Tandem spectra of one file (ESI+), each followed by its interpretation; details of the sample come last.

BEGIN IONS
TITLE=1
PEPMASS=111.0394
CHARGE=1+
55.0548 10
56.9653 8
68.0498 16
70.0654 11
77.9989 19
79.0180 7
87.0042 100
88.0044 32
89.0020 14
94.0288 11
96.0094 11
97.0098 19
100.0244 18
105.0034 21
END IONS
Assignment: Unassigned. It comes off at 277 s.

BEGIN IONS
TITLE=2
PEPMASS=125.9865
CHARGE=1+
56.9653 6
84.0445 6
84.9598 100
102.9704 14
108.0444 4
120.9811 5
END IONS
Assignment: Probably not a sample metabolite as such: calcium adduct ion, CaC3H4NO2+. Estimated probability 0.65. It comes off at 276 s.

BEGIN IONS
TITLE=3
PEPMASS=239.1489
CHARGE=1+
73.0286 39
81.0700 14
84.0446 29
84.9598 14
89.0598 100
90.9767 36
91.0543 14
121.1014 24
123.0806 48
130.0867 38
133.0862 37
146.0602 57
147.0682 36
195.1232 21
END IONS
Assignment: Best ion formula, uncertain: C10H23O6+. Estimated probability 0.60. It comes off at 277 s.
Ranked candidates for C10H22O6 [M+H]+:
pentaethylene glycol, OCCOCCOCCOCCOCCO (0.21)
none of these (0.79)

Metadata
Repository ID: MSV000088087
